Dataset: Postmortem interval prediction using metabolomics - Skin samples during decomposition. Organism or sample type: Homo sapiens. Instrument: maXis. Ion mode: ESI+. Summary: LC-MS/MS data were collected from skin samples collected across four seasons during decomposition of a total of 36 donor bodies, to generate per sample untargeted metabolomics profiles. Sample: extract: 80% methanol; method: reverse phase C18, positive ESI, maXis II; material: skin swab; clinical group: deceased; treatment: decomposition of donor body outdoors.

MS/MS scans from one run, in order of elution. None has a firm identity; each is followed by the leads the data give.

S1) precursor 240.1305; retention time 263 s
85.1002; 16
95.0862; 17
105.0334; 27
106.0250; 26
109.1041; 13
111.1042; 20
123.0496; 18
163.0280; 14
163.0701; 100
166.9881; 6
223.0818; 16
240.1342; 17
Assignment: Ion formula probably C13H19O4+. What was isolated is the M+1 isotope of that ion.

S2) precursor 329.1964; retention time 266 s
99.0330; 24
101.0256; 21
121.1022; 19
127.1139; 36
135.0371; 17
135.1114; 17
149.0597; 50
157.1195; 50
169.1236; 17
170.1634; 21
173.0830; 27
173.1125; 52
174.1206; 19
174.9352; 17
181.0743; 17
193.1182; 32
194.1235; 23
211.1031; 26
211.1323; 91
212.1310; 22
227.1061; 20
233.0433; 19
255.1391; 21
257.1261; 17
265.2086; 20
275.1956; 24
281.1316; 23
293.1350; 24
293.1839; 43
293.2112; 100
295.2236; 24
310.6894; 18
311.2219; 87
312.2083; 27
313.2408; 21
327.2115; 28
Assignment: Ion formula probably C17H29O6+. The call may need more than this one scan. Some main peaks are unassigned, so the spectrum may be mixed.

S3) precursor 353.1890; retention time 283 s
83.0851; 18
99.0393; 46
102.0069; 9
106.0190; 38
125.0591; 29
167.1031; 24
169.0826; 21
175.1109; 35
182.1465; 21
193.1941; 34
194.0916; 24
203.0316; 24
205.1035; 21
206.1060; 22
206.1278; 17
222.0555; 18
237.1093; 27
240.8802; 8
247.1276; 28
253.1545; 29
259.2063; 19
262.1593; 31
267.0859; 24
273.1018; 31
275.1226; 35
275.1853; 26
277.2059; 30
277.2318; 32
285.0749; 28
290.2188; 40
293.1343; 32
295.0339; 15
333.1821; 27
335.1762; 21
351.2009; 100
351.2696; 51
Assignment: Ion formula probably C17H30NaO6+. This ion alone may not settle the call.

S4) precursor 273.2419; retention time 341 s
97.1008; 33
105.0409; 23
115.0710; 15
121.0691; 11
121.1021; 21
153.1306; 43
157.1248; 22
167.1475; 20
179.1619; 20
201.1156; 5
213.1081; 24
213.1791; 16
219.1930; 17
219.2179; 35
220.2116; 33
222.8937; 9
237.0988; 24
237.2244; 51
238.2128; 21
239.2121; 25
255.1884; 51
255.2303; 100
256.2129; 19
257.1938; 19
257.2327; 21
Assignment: Ion formula probably C16H33O3+. Some main peaks are unassigned, so the spectrum may be mixed.

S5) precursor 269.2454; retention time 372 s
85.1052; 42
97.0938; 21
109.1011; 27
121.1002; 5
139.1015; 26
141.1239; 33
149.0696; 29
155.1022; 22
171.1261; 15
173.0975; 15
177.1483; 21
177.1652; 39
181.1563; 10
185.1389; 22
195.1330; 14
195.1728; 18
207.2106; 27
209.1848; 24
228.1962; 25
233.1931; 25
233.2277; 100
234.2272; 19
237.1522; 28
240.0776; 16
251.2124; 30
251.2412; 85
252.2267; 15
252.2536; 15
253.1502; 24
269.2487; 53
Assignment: Ion formula probably C17H33O2+. A better scan would help confirm this. Some main peaks are unassigned, so the spectrum may be mixed.

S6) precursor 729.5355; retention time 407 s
113.1338; 18 <C8H17+>
117.0965; 19
130.0580; 19
133.0888; 65
136.1045; 18
161.1007; 17
173.1108; 22
177.0547; 14 <C10H9O3+>
177.1104; 64 <C8H17O4+>
179.1261; 16 <C8H19O4+>
221.1368; 22 <C10H21O5+>
223.1529; 13 <C10H23O5+>
227.2278; 13
229.1432; 18 <C12H21O4+>
271.2408; 16 <C20H31+>
283.1598; 18
291.1981; 14 <C18H27O3+>
315.1671; 13 <C12H27O9+>
315.2620; 13
315.2903; 65 <C19H39O3+>
316.2863; 21
327.2025; 47 <C14H31O8+>
341.1470; 16 <C13H25O10+>
355.2775; 14
385.3026; 16
391.2316; 17 <C19H35O8+>
410.3356; 13
421.3499; 15 <C23H49O6+>
445.2287; 25 <C18H37O12+>
451.8989; 15
509.4076; 19 <C27H57O8+>
694.4698; 14
695.4066; 19
727.4355; 18
727.8415; 13
729.5387; 100 <C37H77O13+ precursor>
Assignment: Ion formula probably C37H77O13+. A better scan would help confirm this. Estimated probability 0.74.
Possible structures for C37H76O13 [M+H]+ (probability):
  0.13 CCCCCCCCCCCCCOCCOCCOCCOCCOCCOCCOCCOCCOCCOCCOCCOCCO
  0.03 CC(C)CCCCCCCCCCOCCOCCOCCOCCOCCOCCOCCOCCOCCOCCOCCOCCO
  0.84 none of these

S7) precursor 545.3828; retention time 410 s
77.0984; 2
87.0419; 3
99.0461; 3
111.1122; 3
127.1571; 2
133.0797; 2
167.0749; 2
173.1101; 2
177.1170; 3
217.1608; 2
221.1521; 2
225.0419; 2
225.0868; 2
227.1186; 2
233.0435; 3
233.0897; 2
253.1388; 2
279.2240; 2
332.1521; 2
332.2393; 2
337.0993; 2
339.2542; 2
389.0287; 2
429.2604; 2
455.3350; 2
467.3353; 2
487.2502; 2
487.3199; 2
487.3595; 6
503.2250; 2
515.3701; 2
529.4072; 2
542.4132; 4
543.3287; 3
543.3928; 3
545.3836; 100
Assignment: Neutral losses: CH2O to 515.3701, C6H6 to 467.3353.

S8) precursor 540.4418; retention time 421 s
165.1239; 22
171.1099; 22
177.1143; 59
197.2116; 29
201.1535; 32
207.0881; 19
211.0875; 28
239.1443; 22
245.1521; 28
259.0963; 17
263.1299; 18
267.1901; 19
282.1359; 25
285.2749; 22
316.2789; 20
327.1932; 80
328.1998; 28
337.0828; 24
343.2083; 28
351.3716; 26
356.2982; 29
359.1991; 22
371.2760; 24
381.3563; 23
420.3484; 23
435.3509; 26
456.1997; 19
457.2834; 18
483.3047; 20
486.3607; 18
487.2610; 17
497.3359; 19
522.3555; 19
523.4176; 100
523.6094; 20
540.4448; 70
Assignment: Ion formula probably C28H62NO8+. A better scan would help confirm this.

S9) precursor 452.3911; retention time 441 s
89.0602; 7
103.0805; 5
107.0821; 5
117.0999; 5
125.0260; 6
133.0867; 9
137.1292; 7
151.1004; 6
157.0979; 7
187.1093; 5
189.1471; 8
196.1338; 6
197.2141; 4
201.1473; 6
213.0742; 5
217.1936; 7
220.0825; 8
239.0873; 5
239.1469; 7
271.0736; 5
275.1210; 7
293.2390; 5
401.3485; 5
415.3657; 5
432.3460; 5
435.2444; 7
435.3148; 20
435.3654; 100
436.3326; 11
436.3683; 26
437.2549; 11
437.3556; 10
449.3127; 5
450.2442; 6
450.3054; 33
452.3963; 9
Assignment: Neutral losses: NH3 to 435.3654. Low-mass fragments fit 89.0602 C4H9O2+.

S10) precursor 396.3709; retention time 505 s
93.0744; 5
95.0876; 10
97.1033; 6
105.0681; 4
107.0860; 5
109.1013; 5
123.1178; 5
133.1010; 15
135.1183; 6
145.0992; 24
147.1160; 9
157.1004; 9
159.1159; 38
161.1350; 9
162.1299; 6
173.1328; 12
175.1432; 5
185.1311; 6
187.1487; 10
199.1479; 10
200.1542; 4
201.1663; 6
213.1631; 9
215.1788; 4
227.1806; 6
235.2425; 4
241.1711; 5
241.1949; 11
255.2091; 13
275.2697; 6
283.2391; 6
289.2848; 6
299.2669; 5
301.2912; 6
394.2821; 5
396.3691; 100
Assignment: Low-mass fragments fit 135.1183 C10H15+, 123.1178 C9H15+, 107.0860 C8H11+.

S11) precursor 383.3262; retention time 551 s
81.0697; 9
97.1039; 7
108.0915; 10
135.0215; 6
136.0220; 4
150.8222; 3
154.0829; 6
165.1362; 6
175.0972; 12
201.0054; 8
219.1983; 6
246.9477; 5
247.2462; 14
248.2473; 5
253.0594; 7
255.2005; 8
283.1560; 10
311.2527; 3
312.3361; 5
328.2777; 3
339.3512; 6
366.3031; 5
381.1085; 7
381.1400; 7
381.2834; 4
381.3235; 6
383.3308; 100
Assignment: Ion formula probably C27H43O+. The call may need more than this one scan.
